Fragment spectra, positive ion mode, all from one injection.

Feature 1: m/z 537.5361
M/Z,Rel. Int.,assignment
426.7917,6,
408.7851,9,
363.7906,7,
318.7945,14,
309.1115,6,
300.3156,7,
299.3058,18,C18H39N2O+
283.2841,25,
282.2808,100,C18H36NO+
281.2971,29,C18H37N2+
Interpretation: [M+H]+ of C34H68N2O2; a weak lead is N-[2-(hexadecanoylamino)ethyl]hexadecanamide, CCCCCCCCCCCCCCCC(=O)NCCNC(=O)CCCCCCCCCCCCCCC or something close to it. Observed at 10.0 min.
Structure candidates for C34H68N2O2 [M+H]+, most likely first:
- N-[2-(hexadecanoylamino)ethyl]hexadecanamide, CCCCCCCCCCCCCCCC(=O)NCCNC(=O)CCCCCCCCCCCCCCC: 63%
- none of these: 37%

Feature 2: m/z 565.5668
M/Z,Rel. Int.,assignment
565.5659,8,C36H73N2O2+ (precursor)
328.3418,5,
327.3372,21,C20H43N2O+
311.3142,22,
310.3115,100,C20H40NO+
309.3268,18,C20H41N2+
299.3058,23,C18H39N2O+
283.2838,21,
282.2798,99,C18H36NO+
281.2957,18,C18H37N2+
Interpretation: Likely N-[2-(hexadecanoylamino)ethyl]octadecanamide, CCCCCCCCCCCCCCCCCC(=O)NCCNC(=O)CCCCCCCCCCCCCCC or a close isomer (C36H72N2O2, [M+H]+). Observed at 10.0 min.
Structure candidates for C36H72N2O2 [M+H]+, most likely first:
- N-[2-(hexadecanoylamino)ethyl]octadecanamide, CCCCCCCCCCCCCCCCCC(=O)NCCNC(=O)CCCCCCCCCCCCCCC: 73%
- none of these: 27%

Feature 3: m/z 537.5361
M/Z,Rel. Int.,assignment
537.5364,6,C34H69N2O2+ (precursor)
408.7915,6,
381.8010,9,
336.8027,9,
318.7927,10,
300.3087,6,
299.3058,28,C18H39N2O+
283.2857,21,
282.2795,100,C18H36NO+
281.2964,11,C18H37N2+
Interpretation: [M+H]+ of C34H68N2O2; a weak lead is N-[2-(hexadecanoylamino)ethyl]hexadecanamide, CCCCCCCCCCCCCCCC(=O)NCCNC(=O)CCCCCCCCCCCCCCC or something close to it. Observed at 10.5 min.
Structure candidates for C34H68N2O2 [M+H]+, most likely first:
- N-[2-(hexadecanoylamino)ethyl]hexadecanamide, CCCCCCCCCCCCCCCC(=O)NCCNC(=O)CCCCCCCCCCCCCCC: 64%
- none of these: 36%

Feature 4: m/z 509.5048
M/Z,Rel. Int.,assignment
310.3111,18,C20H40NO+
299.3051,13,
283.2831,21,
282.2800,98,C18H36NO+
281.2959,12,C18H37N2+
271.2751,21,C16H35N2O+
255.2522,17,
254.2490,100,C16H32NO+
253.2644,14,C16H33N2+
226.2180,15,C14H28NO+
Interpretation: [M+H]+ of C32H64N2O2; a weak lead is N-[2-(tetradecanoylamino)ethyl]hexadecanamide, CCCCCCCCCCCCCCCC(=O)NCCNC(=O)CCCCCCCCCCCCC or something close to it. Class: Fatty Acyls. Observed at 10.7 min.
Structure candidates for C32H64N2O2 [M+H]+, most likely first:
- N-[2-(tetradecanoylamino)ethyl]hexadecanamide, CCCCCCCCCCCCCCCC(=O)NCCNC(=O)CCCCCCCCCCCCC: 50%
- none of these: 50%

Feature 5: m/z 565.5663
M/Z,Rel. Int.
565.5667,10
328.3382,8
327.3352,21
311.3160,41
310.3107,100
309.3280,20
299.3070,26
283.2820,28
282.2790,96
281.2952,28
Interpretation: Likely N-[2-(hexadecanoylamino)ethyl]octadecanamide, CCCCCCCCCCCCCCCCCC(=O)NCCNC(=O)CCCCCCCCCCCCCCC or a close isomer (C36H72N2O2, [M+H]+). Observed at 10.6 min.

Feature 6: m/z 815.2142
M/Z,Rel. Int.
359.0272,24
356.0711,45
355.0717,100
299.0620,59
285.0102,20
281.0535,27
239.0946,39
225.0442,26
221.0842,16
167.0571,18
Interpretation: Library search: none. No confident formula. By mass alone: 167.0571 C6H7N4O2+. Observed at 10.5 min.

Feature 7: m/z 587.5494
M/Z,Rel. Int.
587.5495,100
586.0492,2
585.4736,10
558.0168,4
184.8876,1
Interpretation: The ion is C36H72N2NaO2+. This ion alone may not settle the call. Observed at 9.9 min.

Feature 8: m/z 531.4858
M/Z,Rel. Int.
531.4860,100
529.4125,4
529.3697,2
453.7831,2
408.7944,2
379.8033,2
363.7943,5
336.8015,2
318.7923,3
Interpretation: The ion is C32H64N2NaO2+. This ion alone may not settle the call. Observed at 10.7 min.

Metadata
Organism or sample type: Acinonyx jubatus
Mass spectrometer: maXis
Treatment: pre-transition diet
Health: healthy
Material: feces
Dataset: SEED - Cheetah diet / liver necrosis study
Keywords: cheetah, liver, diet, food, fecal
